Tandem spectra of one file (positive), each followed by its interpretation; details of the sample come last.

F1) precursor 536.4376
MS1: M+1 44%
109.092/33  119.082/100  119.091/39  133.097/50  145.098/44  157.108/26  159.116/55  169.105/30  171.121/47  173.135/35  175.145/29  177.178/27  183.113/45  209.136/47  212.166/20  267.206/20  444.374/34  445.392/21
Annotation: Low-mass fragments fit 159.116 C12H15+, 157.108 C6H13N4O+. No confident formula. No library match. tR 477 s. CE 20.

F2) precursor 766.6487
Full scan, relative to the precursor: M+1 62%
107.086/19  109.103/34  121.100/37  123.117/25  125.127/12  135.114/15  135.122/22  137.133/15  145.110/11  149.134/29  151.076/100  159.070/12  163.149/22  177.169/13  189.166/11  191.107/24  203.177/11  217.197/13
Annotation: Tentatively Plastoquinone, CC(C)=CCCC(C)=CCCC(C)=CCCC(C)=CCCC(C)=CCCC(C)=CCCC(C)=CCCC(C)=CCCC(C)=CCC1=CC(=O)C(C)=C(C)C1=O or a related isomer (C53H80O2, [M+NH4]+). Class: Prenol lipids. This scan alone may not settle the call. Confidence 0.51. tR 477 s. CE 20.
Fragment ions: m/z 107.086 C8H11+; m/z 123.117 C9H15+; m/z 137.133 C10H17+; m/z 151.076 C9H11O2+; m/z 163.149 C12H19+; m/z 191.107 C12H15O2+; m/z 217.197 C16H25+
Chance of each structure for C53H80O2 [M+NH4]+: Plastoquinone, CC(C)=CCCC(C)=CCCC(C)=CCCC(C)=CCCC(C)=CCCC(C)=CCCC(C)=CCCC(C)=CCCC(C)=CCC1=CC(=O)C(C)=C(C)C1=O (0.28); CC(C)=CCCC(C)=CCCC(C)=CCCC(C)=CCCC(C)=CCCC=C(C)CCC(C)=CCCC(C)=CCCC(C)=CCC1=CC(=O)C(C)=C(C)C1=O (0.05); CC(C)=CCCC(C)=CCCC(C)=CCCC(C)=CCCC(C)=CCCC(C)=CCCC(C)=CCCC(C)=CCCC(C)=CCCC1=CC(=O)C=C(C)C1=O (0.03); something else (0.64)

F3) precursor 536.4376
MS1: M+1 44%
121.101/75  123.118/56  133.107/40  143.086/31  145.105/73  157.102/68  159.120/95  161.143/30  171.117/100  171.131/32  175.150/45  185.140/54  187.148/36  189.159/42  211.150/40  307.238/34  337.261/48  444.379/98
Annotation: Low-mass fragments fit 171.117 C13H15+, 157.102 C12H13+, 143.086 C11H11+, 121.101 C9H13+. No confident formula. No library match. tR 477 s. CE 20.

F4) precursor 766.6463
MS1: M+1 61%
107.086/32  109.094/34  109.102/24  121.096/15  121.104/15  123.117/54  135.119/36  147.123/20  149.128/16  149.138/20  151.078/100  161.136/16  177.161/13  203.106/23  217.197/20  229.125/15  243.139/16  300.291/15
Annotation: Ion formula probably C53H84NO2+. This scan alone may not settle the call. Some main peaks are unassigned, so the spectrum may be mixed. tR 478 s. CE 20.

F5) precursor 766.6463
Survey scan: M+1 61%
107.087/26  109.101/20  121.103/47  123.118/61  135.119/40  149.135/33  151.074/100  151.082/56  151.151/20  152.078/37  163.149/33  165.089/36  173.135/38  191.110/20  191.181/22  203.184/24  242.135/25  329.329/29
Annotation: Ion formula probably C53H84NO2+. This scan alone may not settle the call. Some main peaks are unassigned, so the spectrum may be mixed. tR 479 s. CE 20.

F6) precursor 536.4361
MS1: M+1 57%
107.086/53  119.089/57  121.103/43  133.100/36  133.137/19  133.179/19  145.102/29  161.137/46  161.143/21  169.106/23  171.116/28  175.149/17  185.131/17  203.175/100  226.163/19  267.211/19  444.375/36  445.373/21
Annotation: Neutral losses: C3H9NO2 to 445.373. Low-mass fragments fit 107.086 C8H11+. No confident formula. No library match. tR 479 s. CE 20.

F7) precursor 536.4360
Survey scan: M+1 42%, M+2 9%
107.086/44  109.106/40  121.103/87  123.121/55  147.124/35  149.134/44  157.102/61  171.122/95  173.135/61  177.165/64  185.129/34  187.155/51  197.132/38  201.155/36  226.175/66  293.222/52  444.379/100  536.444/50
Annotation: Low-mass fragments fit 157.102 C12H13+, 147.124 C5H15N4O+, 107.086 C8H11+. No confident formula. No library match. tR 480 s. CE 20.

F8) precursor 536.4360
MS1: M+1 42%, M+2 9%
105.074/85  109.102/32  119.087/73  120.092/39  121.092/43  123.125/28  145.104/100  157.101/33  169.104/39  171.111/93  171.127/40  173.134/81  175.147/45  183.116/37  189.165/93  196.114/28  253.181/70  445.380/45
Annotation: Low-mass fragments fit 157.101 C12H13+, 109.102 C8H13+. No confident formula. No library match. tR 481 s. CE 20.

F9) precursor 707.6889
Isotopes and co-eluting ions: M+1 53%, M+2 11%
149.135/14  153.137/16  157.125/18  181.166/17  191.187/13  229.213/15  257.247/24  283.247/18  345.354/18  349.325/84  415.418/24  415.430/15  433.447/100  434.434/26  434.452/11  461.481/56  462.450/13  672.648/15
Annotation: No confident formula. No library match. tR 481 s. CE 20.

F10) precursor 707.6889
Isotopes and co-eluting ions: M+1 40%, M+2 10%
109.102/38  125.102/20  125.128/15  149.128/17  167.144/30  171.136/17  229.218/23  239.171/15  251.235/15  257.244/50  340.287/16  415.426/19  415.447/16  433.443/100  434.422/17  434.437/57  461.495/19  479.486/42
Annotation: Ion formula probably C46H91O4+. tR 482 s. CE 20.

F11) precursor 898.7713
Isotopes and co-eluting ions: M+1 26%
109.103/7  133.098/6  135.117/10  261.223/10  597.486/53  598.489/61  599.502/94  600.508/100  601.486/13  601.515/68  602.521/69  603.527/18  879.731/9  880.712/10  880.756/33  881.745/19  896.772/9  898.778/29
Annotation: Ion formula probably C57H102NO6+. tR 482 s. CE 20.

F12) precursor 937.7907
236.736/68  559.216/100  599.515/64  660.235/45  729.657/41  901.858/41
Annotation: Composition C59H105N2O6+; not identified further. Another ion of the same compound would help confirm this. Some main peaks are unassigned, so the spectrum may be mixed. tR 483 s. CE 20.

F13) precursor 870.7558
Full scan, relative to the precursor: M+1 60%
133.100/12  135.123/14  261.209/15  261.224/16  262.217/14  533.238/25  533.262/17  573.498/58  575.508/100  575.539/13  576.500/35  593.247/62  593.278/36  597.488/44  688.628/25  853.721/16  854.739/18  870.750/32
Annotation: Ion formula probably C55H100NO6+. tR 484 s. CE 20.

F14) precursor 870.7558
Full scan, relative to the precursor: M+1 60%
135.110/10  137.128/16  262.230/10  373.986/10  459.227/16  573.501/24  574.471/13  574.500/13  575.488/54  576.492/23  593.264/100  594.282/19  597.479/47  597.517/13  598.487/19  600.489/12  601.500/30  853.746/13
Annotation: Composition C55H100NO6+; not identified further. This scan alone may not settle the call. Some main peaks are unassigned, so the spectrum may be mixed. tR 484 s. CE 20.

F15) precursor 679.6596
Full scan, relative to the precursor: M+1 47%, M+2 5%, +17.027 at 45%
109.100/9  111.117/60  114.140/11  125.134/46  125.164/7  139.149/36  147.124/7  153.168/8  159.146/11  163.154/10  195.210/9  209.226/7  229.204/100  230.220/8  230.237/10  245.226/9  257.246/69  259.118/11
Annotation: Low-mass fragments fit 147.124 C5H15N4O+, 111.117 C8H15+. No confident formula. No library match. tR 485 s. CE 20.

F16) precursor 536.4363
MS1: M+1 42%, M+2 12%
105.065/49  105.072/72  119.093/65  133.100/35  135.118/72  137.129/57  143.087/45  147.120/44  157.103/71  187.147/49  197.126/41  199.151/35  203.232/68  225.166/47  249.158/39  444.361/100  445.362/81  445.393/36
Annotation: Low-mass fragments fit 143.087 C11H11+, 105.065 C3H9N2O2+. No confident formula. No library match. tR 485 s. CE 20.

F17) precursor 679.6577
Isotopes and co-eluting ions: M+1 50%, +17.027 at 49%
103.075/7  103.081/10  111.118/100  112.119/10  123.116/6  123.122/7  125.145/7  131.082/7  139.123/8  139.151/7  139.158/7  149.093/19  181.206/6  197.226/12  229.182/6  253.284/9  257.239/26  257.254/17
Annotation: Ion formula probably C44H87O4+. Confidence 0.58. tR 486 s. CE 20.
Fragment ions: m/z 103.075 C5H11O2+; m/z 111.118 C8H15+; m/z 197.226 C14H29+

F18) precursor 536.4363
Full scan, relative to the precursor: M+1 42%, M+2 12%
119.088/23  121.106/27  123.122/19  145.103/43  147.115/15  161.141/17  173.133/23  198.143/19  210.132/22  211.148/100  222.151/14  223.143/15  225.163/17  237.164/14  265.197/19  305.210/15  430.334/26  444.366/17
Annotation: Low-mass fragments fit 173.133 C13H17+, 161.141 C6H17N4O+. No confident formula. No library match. tR 486 s. CE 20.

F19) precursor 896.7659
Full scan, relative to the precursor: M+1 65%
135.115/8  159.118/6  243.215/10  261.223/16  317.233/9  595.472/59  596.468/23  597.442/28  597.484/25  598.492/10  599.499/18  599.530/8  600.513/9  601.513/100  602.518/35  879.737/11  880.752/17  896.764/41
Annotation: Composition C57H102NO6+; not identified further. Class: Glycerolipids. Confidence 0.99. tR 488 s. CE 20.
Fragment ions: m/z 159.118 C12H15+; m/z 261.223 C18H29O+; m/z 317.233 C17H33O5+; m/z 595.472 C39H63O4+; m/z 596.468 C38H62NO4+; m/z 597.442 C37H59NO5+•; m/z 597.484 C39H65O4+; m/z 598.492 C39H66O4+•; m/z 880.752 C57H100O6+•; m/z 896.764 precursor

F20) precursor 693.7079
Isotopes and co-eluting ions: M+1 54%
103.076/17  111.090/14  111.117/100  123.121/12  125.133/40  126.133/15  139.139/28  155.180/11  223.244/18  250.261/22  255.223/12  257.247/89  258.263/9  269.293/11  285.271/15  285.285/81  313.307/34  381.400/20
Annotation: Low-mass fragments fit 155.180 C11H23+, 125.133 C9H17+, 111.117 C8H15+, 103.076 C5H11O2+. No confident formula. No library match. tR 489 s. CE 20.

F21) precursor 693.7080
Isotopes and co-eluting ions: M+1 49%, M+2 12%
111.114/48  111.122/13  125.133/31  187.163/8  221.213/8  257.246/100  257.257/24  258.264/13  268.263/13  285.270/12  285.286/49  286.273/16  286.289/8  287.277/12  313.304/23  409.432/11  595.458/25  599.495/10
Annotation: Low-mass fragments fit 125.133 C9H17+. No confident formula. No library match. tR 489 s. CE 20.

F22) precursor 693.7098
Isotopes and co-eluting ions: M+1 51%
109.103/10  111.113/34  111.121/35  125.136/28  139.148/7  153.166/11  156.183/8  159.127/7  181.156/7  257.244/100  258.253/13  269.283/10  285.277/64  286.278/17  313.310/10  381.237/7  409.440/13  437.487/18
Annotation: Low-mass fragments fit 139.148 C10H19+. No confident formula. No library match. tR 490 s. CE 20.

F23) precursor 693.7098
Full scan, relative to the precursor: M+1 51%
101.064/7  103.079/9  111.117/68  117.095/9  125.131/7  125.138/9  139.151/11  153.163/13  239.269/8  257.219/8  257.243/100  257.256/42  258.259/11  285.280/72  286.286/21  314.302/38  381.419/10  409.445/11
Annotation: Low-mass fragments fit 153.163 C11H21+, 111.117 C8H15+. No confident formula. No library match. tR 490 s. CE 20.

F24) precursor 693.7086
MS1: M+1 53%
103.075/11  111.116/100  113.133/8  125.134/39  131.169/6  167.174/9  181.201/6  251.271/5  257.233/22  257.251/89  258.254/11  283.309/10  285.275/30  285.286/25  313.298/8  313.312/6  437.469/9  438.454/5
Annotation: Low-mass fragments fit 113.133 C8H17+, 111.116 C8H15+. No confident formula. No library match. tR 491 s. CE 20.

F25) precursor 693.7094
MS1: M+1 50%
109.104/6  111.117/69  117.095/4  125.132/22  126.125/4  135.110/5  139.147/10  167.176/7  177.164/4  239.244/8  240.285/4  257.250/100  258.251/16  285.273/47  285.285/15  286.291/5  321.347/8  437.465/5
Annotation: Low-mass fragments fit 139.147 C10H19+, 125.132 C9H17+, 111.117 C8H15+. No confident formula. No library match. tR 491 s. CE 20.

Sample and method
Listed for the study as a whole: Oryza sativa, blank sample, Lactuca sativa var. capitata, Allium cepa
Mass spectrometer: Waters Xevo G2 Q-Tof
Sample: organism: Benincasa hispida; growth med: soil (promix and vermiculite); tissue: leaf, stem; cultivar: Hime tougan
Study: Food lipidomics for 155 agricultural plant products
